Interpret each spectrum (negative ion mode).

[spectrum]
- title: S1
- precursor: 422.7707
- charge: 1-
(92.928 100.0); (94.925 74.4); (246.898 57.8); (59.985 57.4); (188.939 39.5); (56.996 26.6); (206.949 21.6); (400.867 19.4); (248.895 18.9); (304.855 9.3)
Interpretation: Reads as inorganic or metal-containing ion. RT = 915 s Energy setting: 77.

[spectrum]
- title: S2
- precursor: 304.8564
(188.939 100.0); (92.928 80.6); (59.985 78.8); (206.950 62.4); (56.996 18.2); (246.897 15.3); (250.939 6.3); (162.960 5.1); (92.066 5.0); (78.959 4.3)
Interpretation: Reads as inorganic or metal-containing ion. RT = 914 s Energy setting: 77.

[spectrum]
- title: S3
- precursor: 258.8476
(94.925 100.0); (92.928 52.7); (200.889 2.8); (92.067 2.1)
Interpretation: Reads as inorganic or metal-containing ion. RT = 914 s Energy setting: 77.

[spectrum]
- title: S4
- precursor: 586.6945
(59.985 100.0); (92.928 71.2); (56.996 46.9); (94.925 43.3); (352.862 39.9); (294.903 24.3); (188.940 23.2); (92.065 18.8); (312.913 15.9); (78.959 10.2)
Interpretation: Reads as inorganic or metal-containing ion. RT = 912 s Energy setting: 77.

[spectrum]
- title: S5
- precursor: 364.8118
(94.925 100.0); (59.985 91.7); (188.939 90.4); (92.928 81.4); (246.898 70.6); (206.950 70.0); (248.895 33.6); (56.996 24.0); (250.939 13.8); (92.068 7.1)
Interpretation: Reads as inorganic or metal-containing ion. RT = 914 s Energy setting: 77.

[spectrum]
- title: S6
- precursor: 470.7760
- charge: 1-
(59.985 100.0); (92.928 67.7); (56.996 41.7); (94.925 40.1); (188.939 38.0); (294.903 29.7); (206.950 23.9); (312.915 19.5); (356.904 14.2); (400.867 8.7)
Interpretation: Reads as inorganic or metal-containing ion. RT = 915 s Energy setting: 77.

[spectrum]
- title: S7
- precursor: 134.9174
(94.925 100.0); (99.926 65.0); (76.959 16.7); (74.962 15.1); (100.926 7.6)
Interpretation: Reads as inorganic or metal-containing ion. The spectrum may be mixed. RT = 913 s Energy setting: 77.

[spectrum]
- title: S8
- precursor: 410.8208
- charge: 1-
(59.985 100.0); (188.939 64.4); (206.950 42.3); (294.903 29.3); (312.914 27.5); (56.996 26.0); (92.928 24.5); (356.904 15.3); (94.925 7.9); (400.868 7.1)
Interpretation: Reads as inorganic or metal-containing ion. RT = 915 s Energy setting: 77.

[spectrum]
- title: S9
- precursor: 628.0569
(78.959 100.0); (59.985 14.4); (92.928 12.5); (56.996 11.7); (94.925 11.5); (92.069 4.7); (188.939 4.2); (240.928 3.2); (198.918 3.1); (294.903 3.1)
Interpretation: Reads as inorganic or metal-containing ion. RT = 912 s Energy setting: 77.

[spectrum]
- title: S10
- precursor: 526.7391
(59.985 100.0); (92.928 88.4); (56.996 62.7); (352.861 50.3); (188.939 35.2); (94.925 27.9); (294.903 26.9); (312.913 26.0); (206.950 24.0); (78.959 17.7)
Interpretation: Reads as inorganic or metal-containing ion. RT = 912 s Energy setting: 77.

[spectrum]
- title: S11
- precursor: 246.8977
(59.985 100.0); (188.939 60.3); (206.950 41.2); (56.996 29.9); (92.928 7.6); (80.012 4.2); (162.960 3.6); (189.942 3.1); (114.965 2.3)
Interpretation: Reads as inorganic or metal-containing ion. RT = 914 s Energy setting: 77.

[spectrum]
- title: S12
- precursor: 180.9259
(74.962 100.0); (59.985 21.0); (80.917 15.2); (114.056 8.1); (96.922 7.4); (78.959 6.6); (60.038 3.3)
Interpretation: Reads as inorganic or metal-containing ion. RT = 913 s Energy setting: 77.

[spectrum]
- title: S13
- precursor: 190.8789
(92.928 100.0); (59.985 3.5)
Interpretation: Reads as inorganic or metal-containing ion. RT = 913 s Energy setting: 77.

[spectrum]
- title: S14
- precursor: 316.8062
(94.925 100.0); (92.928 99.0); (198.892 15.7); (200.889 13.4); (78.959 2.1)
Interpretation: Reads as inorganic or metal-containing ion. RT = 914 s Energy setting: 77.

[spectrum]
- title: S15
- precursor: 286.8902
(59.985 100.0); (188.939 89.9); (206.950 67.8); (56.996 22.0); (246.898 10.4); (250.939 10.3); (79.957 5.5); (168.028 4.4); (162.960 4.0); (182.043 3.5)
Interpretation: Reads as inorganic or metal-containing ion. RT = 914 s Energy setting: 77.

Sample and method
Acquired on: Thermo Q Exactive Orbitrap
Method: MS/MS negative mode
Run type: pooled QC
Run details: chromatography: HILIC; SeQuant ZIC-pHILIC (150 x 4.2 mm, 5 um); material: Cultured cells
Data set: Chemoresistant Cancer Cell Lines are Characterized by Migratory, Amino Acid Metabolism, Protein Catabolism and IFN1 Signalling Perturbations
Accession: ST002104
